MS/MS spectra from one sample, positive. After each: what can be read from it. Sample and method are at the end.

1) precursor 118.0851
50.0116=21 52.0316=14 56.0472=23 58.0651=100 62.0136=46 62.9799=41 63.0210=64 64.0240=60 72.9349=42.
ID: Ion formula C5H12NO2+; adduct and structure open. Much of the strong signal is not assigned to this ion. Eluted at 48 s.

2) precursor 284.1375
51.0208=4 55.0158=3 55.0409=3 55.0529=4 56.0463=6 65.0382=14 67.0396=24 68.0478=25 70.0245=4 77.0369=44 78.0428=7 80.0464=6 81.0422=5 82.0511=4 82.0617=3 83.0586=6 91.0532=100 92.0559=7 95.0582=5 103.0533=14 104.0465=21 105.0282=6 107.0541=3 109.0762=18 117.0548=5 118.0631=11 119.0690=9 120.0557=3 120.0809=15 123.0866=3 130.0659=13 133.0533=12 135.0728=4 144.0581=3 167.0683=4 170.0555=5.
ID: C16H18N3O2+; most likely C16H17N3O2 as [M+H]+. No structure assigned. Eluted at 49 s.
Fragment ions: m/z 55.0529 C4H7+ | m/z 65.0382 C5H5+ | m/z 68.0478 C4H6N+ | m/z 77.0369 C6H5+ | m/z 83.0586 C4H7N2+ | m/z 91.0532 C7H7+ | m/z 103.0533 C8H7+ | m/z 109.0762 C6H9N2+ | m/z 118.0631 C8H8N+ | m/z 120.0809 C8H10N+ | m/z 130.0659 C9H8N+

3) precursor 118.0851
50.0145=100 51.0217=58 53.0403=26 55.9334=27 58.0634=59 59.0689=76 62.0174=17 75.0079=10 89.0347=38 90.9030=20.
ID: Ion formula probably C5H12NO2+. Eluted at 50 s.
Fragment ions: m/z 51.0217 C4H3+ | m/z 58.0634 C3H8N+

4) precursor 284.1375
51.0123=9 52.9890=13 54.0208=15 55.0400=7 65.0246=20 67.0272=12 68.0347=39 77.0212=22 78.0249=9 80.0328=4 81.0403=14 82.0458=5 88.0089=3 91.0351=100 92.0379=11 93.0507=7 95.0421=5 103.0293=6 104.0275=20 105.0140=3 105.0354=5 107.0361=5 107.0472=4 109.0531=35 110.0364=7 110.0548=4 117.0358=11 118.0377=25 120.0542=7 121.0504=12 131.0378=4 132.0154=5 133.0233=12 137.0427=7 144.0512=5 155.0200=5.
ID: Ion formula C16H18N3O2+; adduct and structure open. A better scan would help confirm this. Much of the strong signal is not assigned to this ion. Eluted at 52 s.

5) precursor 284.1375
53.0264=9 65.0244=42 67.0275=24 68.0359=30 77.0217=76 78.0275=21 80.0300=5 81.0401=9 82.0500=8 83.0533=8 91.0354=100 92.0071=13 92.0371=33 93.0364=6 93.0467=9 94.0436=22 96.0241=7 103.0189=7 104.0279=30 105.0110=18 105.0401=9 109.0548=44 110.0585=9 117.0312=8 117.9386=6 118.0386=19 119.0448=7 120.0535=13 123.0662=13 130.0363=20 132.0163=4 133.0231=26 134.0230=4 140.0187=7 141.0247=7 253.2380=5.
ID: Ion formula C16H18N3O2+; adduct and structure open. A better scan would help confirm this. Much of the strong signal is not assigned to this ion. Eluted at 52 s.

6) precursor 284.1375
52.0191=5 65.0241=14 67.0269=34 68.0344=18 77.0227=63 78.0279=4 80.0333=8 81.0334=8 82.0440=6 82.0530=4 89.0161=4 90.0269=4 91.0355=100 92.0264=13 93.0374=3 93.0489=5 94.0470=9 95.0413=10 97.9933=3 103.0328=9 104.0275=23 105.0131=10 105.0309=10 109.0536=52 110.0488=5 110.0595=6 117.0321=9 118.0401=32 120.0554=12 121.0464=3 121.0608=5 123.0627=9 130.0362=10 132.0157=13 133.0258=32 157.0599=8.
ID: Ion formula C16H18N3O2+; adduct and structure open. A better scan would help confirm this. Much of the strong signal is not assigned to this ion. Eluted at 53 s.

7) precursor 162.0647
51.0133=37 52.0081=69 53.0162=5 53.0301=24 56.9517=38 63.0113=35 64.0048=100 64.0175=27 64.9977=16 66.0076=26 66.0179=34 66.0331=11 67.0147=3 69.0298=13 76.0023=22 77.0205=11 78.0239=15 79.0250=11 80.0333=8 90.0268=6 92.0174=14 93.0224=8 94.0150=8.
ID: Ion formula C8H8N3O+; adduct and structure open. A better scan would help confirm this. Much of the strong signal is not assigned to this ion. Eluted at 53 s.

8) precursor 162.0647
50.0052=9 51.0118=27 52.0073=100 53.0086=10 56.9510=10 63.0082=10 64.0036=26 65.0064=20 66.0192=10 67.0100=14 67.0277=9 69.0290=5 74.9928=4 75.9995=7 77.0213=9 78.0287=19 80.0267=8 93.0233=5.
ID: Ion formula C8H8N3O+; adduct and structure open. A better scan would help confirm this. Much of the strong signal is not assigned to this ion. Eluted at 54 s.

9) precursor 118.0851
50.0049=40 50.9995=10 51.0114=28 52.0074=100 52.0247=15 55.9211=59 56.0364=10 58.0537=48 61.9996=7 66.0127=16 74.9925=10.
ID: Ion formula probably C5H12NO2+. A better scan would help confirm this. Much of the strong signal is not assigned to this ion. Eluted at 54 s.

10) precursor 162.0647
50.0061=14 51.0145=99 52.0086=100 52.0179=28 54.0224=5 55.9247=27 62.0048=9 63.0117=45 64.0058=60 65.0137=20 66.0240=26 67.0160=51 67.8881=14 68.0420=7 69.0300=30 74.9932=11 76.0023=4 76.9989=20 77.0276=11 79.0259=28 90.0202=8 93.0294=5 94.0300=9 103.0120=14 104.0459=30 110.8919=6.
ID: Ion formula C8H8N3O+; adduct and structure open. A better scan would help confirm this. Much of the strong signal is not assigned to this ion. Eluted at 55 s.

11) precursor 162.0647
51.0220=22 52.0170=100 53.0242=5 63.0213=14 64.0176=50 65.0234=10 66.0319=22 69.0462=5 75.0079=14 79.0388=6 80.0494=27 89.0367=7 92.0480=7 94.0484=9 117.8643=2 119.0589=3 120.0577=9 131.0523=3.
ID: C8H8N3O+; most likely C8H7N3O as [M+H]+. No structure assigned. A better scan would help confirm this. Eluted at 56 s.
Fragment ions: m/z 51.0220 C4H3+ | m/z 52.0170 C3H2N+ | m/z 63.0213 C5H3+ | m/z 64.0176 C4H2N+ | m/z 80.0494 C5H6N+ | m/z 89.0367 C7H5+ | m/z 92.0480 C6H6N+

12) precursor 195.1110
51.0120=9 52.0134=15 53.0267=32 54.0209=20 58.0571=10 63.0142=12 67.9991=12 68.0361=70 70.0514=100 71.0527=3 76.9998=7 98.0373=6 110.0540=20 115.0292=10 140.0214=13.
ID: Ion formula probably C10H15N2O2+. Eluted at 56 s.

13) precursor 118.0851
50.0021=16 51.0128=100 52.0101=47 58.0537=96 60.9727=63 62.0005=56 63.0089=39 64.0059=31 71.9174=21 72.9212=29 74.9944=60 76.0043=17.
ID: Ion formula probably C5H12NO2+. A better scan would help confirm this. Much of the strong signal is not assigned to this ion. Eluted at 56 s.

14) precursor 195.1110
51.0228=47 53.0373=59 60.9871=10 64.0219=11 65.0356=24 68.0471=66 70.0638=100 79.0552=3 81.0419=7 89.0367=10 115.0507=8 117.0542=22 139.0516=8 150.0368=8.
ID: Tentatively O=C1C2CCCN2C(=O)C2CCCN12 or a related isomer (C10H14N2O2, [M+H]+). Eluted at 57 s.
Candidates for C10H14N2O2 [M+H]+, with the chance of each: O=C1C2CCCN2C(=O)C2CCCN12, p=56% | C=CCC1NC(=O)C2CCCN2C1=O, p=4% | none of these, p=40%
Fragment ions: m/z 51.0228 C4H3+ | m/z 53.0373 C4H5+ | m/z 70.0638 C4H8N+ | m/z 89.0367 C7H5+ | m/z 115.0507 C4H7N2O2+

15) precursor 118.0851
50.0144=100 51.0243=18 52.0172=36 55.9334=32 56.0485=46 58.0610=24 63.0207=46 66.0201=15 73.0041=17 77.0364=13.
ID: Ion formula C5H12NO2+; adduct and structure open. A better scan would help confirm this. Eluted at 58 s.
Fragment ions: m/z 51.0243 C4H3+ | m/z 52.0172 C3H2N+ | m/z 56.0485 C3H6N+

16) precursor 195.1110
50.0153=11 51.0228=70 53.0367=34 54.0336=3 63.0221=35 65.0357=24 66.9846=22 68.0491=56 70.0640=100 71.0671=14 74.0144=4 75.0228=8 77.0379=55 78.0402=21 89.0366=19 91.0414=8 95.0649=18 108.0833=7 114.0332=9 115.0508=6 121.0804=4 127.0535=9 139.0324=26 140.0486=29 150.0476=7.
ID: Tentatively O=C1C2CCCN2C(=O)C2CCCN12 or a related isomer (C10H14N2O2, [M+H]+). A better scan would help confirm this. Eluted at 59 s.
Candidates for C10H14N2O2 [M+H]+, with the chance of each: O=C1C2CCCN2C(=O)C2CCCN12, p=57% | C=CCC1NC(=O)C2CCCN2C1=O, p=4% | none of these, p=39%
Fragment ions: m/z 51.0228 C4H3+ | m/z 63.0221 C5H3+ | m/z 68.0491 C4H6N+ | m/z 70.0640 C4H8N+ | m/z 77.0379 C6H5+ | m/z 115.0508 C4H7N2O2+

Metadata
Organism: Antarctic bacteria
MS platform: Agilent QTOF
This injection: medium: M1; treatment: lipopolysaccharide (LPS)
Title: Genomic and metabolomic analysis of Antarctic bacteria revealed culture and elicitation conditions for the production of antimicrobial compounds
Tags: Metabolome, Antarctic, Bacteria
